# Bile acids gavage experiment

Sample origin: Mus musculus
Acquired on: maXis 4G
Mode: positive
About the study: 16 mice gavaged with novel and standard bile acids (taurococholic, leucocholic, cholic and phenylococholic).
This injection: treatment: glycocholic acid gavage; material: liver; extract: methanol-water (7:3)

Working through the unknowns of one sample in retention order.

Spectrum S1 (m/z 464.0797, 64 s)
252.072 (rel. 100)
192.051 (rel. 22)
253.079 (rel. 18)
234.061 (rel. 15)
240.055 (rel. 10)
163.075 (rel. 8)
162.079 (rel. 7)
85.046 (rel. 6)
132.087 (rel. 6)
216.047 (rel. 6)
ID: Likely N(6)-(1,2-dicarboxyethyl)-AMP, O=C(O)CC(Nc1ncnc2c1ncn2C1OC(COP(=O)(O)O)C(O)C1O)C(=O)O (C14H18N5O11P, [M+H]+).
Ranked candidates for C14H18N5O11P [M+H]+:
  N(6)-(1,2-dicarboxyethyl)-AMP, O=C(O)CC(Nc1ncnc2c1ncn2C1OC(COP(=O)(O)O)C(O)C1O)C(=O)O: 0.90
  not listed: 0.10
Peaks:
  216.047 C3H10N3O8+
  253.079 C6H13N4O7+

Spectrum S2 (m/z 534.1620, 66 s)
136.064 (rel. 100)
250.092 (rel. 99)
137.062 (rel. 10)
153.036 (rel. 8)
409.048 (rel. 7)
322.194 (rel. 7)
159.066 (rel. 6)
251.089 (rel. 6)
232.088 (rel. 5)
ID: No confident formula. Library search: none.

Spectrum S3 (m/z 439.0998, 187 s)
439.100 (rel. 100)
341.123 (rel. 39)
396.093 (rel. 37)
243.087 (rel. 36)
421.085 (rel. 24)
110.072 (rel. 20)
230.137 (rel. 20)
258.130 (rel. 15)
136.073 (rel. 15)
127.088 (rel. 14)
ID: Composition C17H20N4O8P+; not identified further.
